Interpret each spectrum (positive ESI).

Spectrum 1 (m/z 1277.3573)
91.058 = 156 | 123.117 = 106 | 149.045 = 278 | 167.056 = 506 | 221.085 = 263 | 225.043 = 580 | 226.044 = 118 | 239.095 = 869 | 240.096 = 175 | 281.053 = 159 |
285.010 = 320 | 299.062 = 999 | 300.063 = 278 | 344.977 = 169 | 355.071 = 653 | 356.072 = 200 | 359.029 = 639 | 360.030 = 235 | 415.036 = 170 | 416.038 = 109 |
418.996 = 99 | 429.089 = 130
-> Low-mass fragments fit 123.117 C9H15+. Elutes at 16.1 min.

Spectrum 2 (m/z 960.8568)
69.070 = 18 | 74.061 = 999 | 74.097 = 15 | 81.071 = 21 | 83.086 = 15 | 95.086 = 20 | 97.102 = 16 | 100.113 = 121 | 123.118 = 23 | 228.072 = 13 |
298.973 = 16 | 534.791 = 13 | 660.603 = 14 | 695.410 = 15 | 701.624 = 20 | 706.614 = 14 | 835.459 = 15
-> Low-mass fragments fit 100.113 C6H14N+, 74.061 C3H8NO+. Elutes at 15.7 min.

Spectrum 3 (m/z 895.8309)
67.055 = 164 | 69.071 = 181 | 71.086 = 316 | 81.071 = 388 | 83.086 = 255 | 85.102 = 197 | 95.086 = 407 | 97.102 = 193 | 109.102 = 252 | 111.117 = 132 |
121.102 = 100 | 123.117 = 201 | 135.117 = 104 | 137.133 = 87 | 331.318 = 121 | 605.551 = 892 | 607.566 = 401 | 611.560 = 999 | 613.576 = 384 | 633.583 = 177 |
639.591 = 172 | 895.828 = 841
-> Low-mass fragments fit 137.133 C10H17+, 135.117 C10H15+, 123.117 C9H15+, 121.102 C9H13+, 111.117 C8H15+, 109.102 C8H13+, 97.102 C7H13+, 95.086 C7H11+, 85.102 C6H13+, 83.086 C6H11+, 81.071 C6H9+, 71.086 C5H11+, 69.071 C5H9+, 67.055 C5H7+. Elutes at 16.1 min.

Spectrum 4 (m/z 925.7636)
69.070 = 608 <C5H9+> | 71.086 = 757 <C5H11+> | 83.086 = 999 <C6H11+> | 95.086 = 868 <C7H11+> | 109.102 = 866 <C8H13+> | 123.117 = 614 <C9H15+> | 305.257 = 553 | 767.015 = 614 | 767.174 = 619
-> Tentative composition C57H106KO6+. Elutes at 15.6 min.

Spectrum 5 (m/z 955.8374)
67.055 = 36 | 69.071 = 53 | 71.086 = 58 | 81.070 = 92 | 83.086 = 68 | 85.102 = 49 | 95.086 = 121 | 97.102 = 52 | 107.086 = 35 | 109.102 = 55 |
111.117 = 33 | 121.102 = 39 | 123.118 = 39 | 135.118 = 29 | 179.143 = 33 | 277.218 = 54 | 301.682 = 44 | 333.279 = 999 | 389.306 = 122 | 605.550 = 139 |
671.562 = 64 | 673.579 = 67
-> Low-mass fragments fit 109.102 C8H13+, 97.102 C7H13+, 95.086 C7H11+, 83.086 C6H11+, 81.070 C6H9+, 71.086 C5H11+, 69.071 C5H9+. Elutes at 15.5 min.

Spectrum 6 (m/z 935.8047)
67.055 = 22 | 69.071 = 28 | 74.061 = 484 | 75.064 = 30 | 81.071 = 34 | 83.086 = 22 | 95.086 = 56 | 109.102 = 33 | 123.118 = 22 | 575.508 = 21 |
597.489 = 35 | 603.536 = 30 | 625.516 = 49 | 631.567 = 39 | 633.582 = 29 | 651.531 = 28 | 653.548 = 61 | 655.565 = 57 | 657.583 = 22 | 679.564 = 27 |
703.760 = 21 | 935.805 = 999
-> Composition C59H108NaO6+; not identified further. This scan alone may not settle the call. Elutes at 15.6 min.

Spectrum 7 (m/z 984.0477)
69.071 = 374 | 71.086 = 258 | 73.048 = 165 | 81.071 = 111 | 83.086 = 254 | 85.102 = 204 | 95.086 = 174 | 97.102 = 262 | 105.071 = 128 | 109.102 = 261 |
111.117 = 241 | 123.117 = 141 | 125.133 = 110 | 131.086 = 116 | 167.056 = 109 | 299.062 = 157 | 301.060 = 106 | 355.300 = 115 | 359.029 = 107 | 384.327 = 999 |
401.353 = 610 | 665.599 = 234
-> Low-mass fragments fit 131.086 C10H11+, 125.133 C9H17+, 123.117 C9H15+, 111.117 C8H15+, 109.102 C8H13+, 105.071 C8H9+, 97.102 C7H13+, 95.086 C7H11+, 85.102 C6H13+, 83.086 C6H11+, 81.071 C6H9+, 71.086 C5H11+, 69.071 C5H9+. The spectrum may be mixed. Elutes at 15.6 min.

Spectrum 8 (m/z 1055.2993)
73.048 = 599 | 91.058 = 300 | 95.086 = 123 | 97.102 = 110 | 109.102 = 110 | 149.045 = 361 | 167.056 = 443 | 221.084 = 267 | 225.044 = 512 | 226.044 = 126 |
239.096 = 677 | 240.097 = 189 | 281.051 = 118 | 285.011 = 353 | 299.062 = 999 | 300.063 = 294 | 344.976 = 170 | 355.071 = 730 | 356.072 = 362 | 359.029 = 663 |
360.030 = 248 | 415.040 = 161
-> Low-mass fragments fit 109.102 C8H13+, 97.102 C7H13+, 95.086 C7H11+. Elutes at 15.3 min.

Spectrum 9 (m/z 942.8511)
67.055 = 499 <C5H7+> | 69.071 = 628 <C5H9+> | 71.086 = 273 <C5H11+> | 81.071 = 819 <C6H9+> | 83.086 = 606 <C6H11+> | 85.102 = 235 <C6H13+> | 93.071 = 311 <C7H9+> | 95.086 = 999 <C7H11+> | 97.102 = 497 <C7H13+> | 109.102 = 556 <C8H13+> |
111.118 = 307 <C8H15+> | 121.102 = 401 <C9H13+> | 123.117 = 273 <C9H15+> | 135.117 = 216 <C10H15+> | 137.133 = 202 <C10H17+> | 587.501 = 316 | 601.521 = 352 <C39H69O4+> | 629.546 = 201 | 643.568 = 423 <C42H75O4+> | 645.584 = 636 <C42H77O4+> |
647.596 = 218 | 657.579 = 230
-> Tentative composition C60H112NO6+. Confidence 0.81. Elutes at 15.4 min.

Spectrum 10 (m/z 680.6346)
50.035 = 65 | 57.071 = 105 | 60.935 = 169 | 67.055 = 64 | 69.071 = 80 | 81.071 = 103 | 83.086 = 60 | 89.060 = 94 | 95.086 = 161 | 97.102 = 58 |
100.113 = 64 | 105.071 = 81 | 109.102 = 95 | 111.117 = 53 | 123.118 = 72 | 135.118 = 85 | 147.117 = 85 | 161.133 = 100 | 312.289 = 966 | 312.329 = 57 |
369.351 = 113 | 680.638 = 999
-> Low-mass fragments fit 161.133 C12H17+, 147.117 C11H15+, 135.118 C10H15+, 123.118 C9H15+, 111.117 C8H15+, 109.102 C8H13+, 105.071 C8H9+, 97.102 C7H13+, 95.086 C7H11+, 89.060 C4H9O2+, 83.086 C6H11+, 81.071 C6H9+, 69.071 C5H9+, 67.055 C5H7+, 57.071 C4H9+. Elutes at 15.5 min.

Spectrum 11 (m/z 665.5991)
57.071 = 38 | 81.071 = 41 <C6H9+> | 95.086 = 40 <C7H11+> | 100.113 = 80 <C6H14N+> | 105.070 = 364 <C8H9+> | 117.070 = 207 <C9H9+> | 122.097 = 49 <C8H12N+> | 131.086 = 273 <C10H11+> | 143.086 = 40 | 145.101 = 114 <C11H13+> |
173.133 = 36 | 187.149 = 44 <C14H19+> | 201.164 = 42 <C15H21+> | 215.194 = 168 | 355.300 = 173 <C25H39O+> | 367.301 = 67 <C26H39O+> | 381.385 = 104 <C24H49N2O+> | 383.400 = 100 <C24H51N2O+> | 384.327 = 999 <C26H42NO+> | 401.354 = 128 <C26H45N2O+> |
497.273 = 39 | 647.645 = 75
-> Tentative composition C44H77N2O2+. Confidence 0.53. Elutes at 16.1 min.
Ranked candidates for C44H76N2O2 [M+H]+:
  CCCCCCCCC=CCCCCCCCC(=O)NCc1cccc(CNC(=O)CCCCCCCC=CCCCCCCCC)c1, p=8%
  CCCCCCCCC=CCCCCCCCC(=O)NCc1ccc(CNC(=O)CCCCCCCC=CCCCCCCCC)cc1, p=5%
  something else, p=87%

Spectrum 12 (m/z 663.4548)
55.055 = 63 <C4H7+> | 57.071 = 304 <C4H9+> | 67.055 = 110 <C5H7+> | 69.071 = 146 <C5H9+> | 71.086 = 200 <C5H11+> | 81.071 = 189 <C6H9+> | 83.086 = 169 <C6H11+> | 85.102 = 163 <C6H13+> | 95.086 = 243 <C7H11+> | 97.102 = 144 <C7H13+> |
100.113 = 151 | 109.102 = 154 <C8H13+> | 111.117 = 58 <C8H15+> | 123.117 = 69 <C9H15+> | 364.358 = 70 | 381.385 = 301 | 383.142 = 125 <C22H24O4P+> | 439.204 = 482 <C26H32O4P+> | 495.267 = 999 <C30H40O4P+ (C12H24 lost)> | 551.330 = 483 <C34H48O4P+ (C8H16 lost)> |
607.394 = 149 <C38H56O4P+ (C4H8 lost)> | 645.631 = 140
-> Tentative composition C42H64O4P+. The call may need more than this one scan. Confidence 0.75. Elutes at 16.1 min.
Ranked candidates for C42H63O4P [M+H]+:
  Tris(2,4-di-tert-butylphenyl)phosphate, CC(C)(C)c1ccc(OP(=O)(Oc2ccc(C(C)(C)C)cc2C(C)(C)C)Oc2ccc(C(C)(C)C)cc2C(C)(C)C)c(C(C)(C)C)c1, p=30%
  tris(3,5-ditert-butylphenyl) phosphate, CC(C)(C)c1cc(OP(=O)(Oc2cc(C(C)(C)C)cc(C(C)(C)C)c2)Oc2cc(C(C)(C)C)cc(C(C)(C)C)c2)cc(C(C)(C)C)c1, p=3%
  something else, p=67%

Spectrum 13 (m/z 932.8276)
67.055 = 11 | 74.061 = 999 <C3H8NO+> | 74.097 = 25 | 81.070 = 18 | 95.086 = 14 | 100.113 = 36 | 197.210 = 13 | 265.257 = 12 | 281.153 = 12 | 625.275 = 10 |
632.562 = 11 | 702.096 = 19
-> Tentative composition C58H110NO7+. This ion alone may not settle the call. Confidence 0.76. Elutes at 15.2 min.

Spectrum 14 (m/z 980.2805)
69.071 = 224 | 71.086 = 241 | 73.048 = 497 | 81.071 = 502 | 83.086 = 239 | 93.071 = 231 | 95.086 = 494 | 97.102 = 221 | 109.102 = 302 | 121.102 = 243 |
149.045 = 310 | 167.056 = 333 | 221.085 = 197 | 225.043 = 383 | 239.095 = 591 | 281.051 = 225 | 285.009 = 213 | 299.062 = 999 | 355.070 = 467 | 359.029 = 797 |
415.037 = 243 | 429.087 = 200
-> Low-mass fragments fit 121.102 C9H13+, 109.102 C8H13+, 97.102 C7H13+, 95.086 C7H11+, 93.071 C7H9+, 83.086 C6H11+, 81.071 C6H9+, 71.086 C5H11+, 69.071 C5H9+. The spectrum may be mixed. Elutes at 15.5 min.

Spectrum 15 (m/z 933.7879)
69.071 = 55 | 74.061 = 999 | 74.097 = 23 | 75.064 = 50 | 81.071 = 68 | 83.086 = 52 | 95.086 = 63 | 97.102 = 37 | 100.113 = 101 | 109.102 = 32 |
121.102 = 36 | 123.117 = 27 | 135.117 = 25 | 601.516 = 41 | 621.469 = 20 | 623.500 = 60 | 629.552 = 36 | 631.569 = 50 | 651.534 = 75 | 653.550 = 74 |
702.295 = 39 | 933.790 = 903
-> Composition C59H106NaO6+; not identified further. This ion alone may not settle the call. Much of the strong signal is not assigned to this ion. Elutes at 15.3 min.

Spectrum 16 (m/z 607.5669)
55.055 = 91 <C4H7+> | 57.071 = 913 <C4H9+> | 67.055 = 193 <C5H7+> | 69.071 = 216 <C5H9+> | 71.086 = 794 <C5H11+> | 81.071 = 378 <C6H9+> | 83.086 = 346 <C6H11+> | 85.102 = 542 <C6H13+> | 95.086 = 676 <C7H11+> | 97.102 = 334 <C7H13+> |
99.117 = 56 <C7H15+> | 109.102 = 395 <C8H13+> | 111.117 = 163 <C8H15+> | 123.117 = 202 <C9H15+> | 137.133 = 83 <C10H17+> | 215.090 = 282 | 267.268 = 107 | 383.140 = 58 | 439.203 = 136 | 495.266 = 276 |
551.330 = 79 | 607.566 = 999 <C39H75O4+ precursor>
-> C39H75O4+; most likely C39H76O5 as [M+H-H2O]+. No structure assigned. Likely class: Glycerolipids. Confidence 0.87. Elutes at 15.4 min.

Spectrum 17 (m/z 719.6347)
69.071 = 122 <C5H9+> | 71.086 = 105 <C5H11+> | 81.071 = 238 <C6H9+> | 83.086 = 152 <C6H11+> | 95.086 = 360 <C7H11+> | 97.102 = 146 <C7H13+> | 107.086 = 113 <C8H11+> | 109.102 = 319 <C8H13+> | 111.117 = 115 <C8H15+> | 121.102 = 192 <C9H13+> |
123.117 = 172 <C9H15+> | 133.102 = 162 <C10H13+> | 135.117 = 308 <C10H15+> | 147.117 = 532 <C11H15+> | 149.133 = 259 <C11H17+> | 161.133 = 460 <C12H17+> | 175.148 = 271 <C13H19+> | 203.180 = 106 <C15H23+> | 215.180 = 153 <C16H23+> | 243.212 = 134 <C18H27+> |
259.243 = 104 <C19H31+> | 369.352 = 999 <C27H45+>
-> Tentatively CCCCCc1oc(CCCCCCCCCCC(=O)OC2CCC3(C)C(=CCC4C3CCC3(C)C(C(C)CCCC(C)C)CCC43)C2)c(C)c1C or a related isomer (C49H82O3, [M+H]+). Likely class: Steroids and steroid derivatives. Confidence 0.51. Elutes at 15.3 min.
Ranked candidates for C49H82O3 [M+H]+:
  CCCCCc1oc(CCCCCCCCCCC(=O)OC2CCC3(C)C(=CCC4C3CCC3(C)C(C(C)CCCC(C)C)CCC43)C2)c(C)c1C, p=22%
  CCCc1oc(CCCCCCCCCCCCC(=O)OC2CCC3(C)C(=CCC4C3CCC3(C)C(C(C)CCCC(C)C)CCC43)C2)c(C)c1C, p=11%
  something else, p=67%

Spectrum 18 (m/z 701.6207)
60.934 = 39 | 60.937 = 35 | 81.070 = 66 <C6H9+> | 83.086 = 48 <C6H11+> | 95.086 = 52 <C7H11+> | 105.070 = 151 <C8H9+> | 109.102 = 41 <C8H13+> | 117.071 = 119 <C9H9+> | 122.097 = 33 | 123.118 = 38 |
131.086 = 108 <C10H11+> | 145.102 = 50 <C11H13+> | 159.118 = 26 | 173.133 = 27 | 187.149 = 42 <C14H19+> | 201.163 = 26 | 355.299 = 119 <C25H39O+> | 367.300 = 49 <C26H39O+> | 384.327 = 999 <C26H42NO+> | 401.353 = 525 <C26H45N2O+> |
576.640 = 28 | 665.599 = 106 <C44H77N2O2+ (2 H2O lost)>
-> Tentative composition C44H81N2O4+. Likely class: Fatty Acyls. Confidence 0.67. Elutes at 16.0 min.
Ranked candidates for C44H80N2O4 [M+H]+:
  CCCCCCC(O)CCCCCCCCCCC(=O)NCc1cccc(CNC(=O)CCCCCCCCCCC(O)CCCCCC)c1, p=33%
  something else, p=67%

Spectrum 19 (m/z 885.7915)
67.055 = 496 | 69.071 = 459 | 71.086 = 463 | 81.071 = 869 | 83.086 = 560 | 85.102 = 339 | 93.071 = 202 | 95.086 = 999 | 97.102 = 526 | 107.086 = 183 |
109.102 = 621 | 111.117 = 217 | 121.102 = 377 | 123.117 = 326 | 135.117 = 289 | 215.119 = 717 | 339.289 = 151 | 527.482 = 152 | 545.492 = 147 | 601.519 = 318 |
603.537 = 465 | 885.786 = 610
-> Low-mass fragments fit 135.117 C10H15+, 123.117 C9H15+, 121.102 C9H13+, 111.117 C8H15+, 109.102 C8H13+, 107.086 C8H11+, 97.102 C7H13+, 95.086 C7H11+, 93.071 C7H9+, 85.102 C6H13+, 83.086 C6H11+, 81.071 C6H9+, 71.086 C5H11+, 69.071 C5H9+, 67.055 C5H7+. Elutes at 15.3 min.

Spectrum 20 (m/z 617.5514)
55.055 = 319 <C4H7+> | 57.071 = 316 <C4H9+> | 67.055 = 438 <C5H7+> | 69.071 = 688 <C5H9+> | 71.086 = 214 <C5H11+> | 79.055 = 123 <C6H7+> | 81.071 = 732 <C6H9+> | 83.086 = 631 <C6H11+> | 93.070 = 211 <C7H9+> | 95.086 = 900 <C7H11+> |
97.102 = 467 <C7H13+> | 107.086 = 177 <C8H11+> | 109.102 = 508 <C8H13+> | 111.117 = 174 <C8H15+> | 121.101 = 330 <C9H13+> | 123.117 = 275 <C9H15+> | 135.117 = 273 <C10H15+> | 149.133 = 155 <C11H17+> | 215.042 = 129 | 215.068 = 345 |
265.252 = 135 | 617.551 = 999 <C40H73O4+ precursor>
-> Tentative composition C40H73O4+. Elutes at 15.4 min.

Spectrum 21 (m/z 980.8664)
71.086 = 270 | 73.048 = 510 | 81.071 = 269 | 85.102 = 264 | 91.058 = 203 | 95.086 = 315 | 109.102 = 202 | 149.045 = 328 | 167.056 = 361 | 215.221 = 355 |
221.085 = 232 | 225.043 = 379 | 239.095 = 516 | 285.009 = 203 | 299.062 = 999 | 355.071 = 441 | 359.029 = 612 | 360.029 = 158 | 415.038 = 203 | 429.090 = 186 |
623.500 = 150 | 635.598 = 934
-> Low-mass fragments fit 109.102 C8H13+, 95.086 C7H11+, 85.102 C6H13+, 81.071 C6H9+, 71.086 C5H11+. Elutes at 15.8 min.

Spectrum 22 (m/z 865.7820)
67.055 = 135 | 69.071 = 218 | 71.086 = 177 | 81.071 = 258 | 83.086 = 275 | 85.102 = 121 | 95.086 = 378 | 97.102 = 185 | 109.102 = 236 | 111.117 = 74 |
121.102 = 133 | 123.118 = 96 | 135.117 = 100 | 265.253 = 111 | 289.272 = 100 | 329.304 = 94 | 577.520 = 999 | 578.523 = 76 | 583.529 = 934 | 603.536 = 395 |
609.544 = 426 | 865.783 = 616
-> Low-mass fragments fit 135.117 C10H15+, 123.118 C9H15+, 121.102 C9H13+, 111.117 C8H15+, 109.102 C8H13+, 97.102 C7H13+, 95.086 C7H11+, 85.102 C6H13+, 83.086 C6H11+, 81.071 C6H9+, 71.086 C5H11+, 69.071 C5H9+, 67.055 C5H7+. Elutes at 15.2 min.

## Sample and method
Organism or sample type: Danio rerio
Mass spectrometer: Thermo Q Exactive HF-X Orbitrap
Method: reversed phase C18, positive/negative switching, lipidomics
Genotype: tango2 mutant
Time: 4 weeks
Material: muscle
This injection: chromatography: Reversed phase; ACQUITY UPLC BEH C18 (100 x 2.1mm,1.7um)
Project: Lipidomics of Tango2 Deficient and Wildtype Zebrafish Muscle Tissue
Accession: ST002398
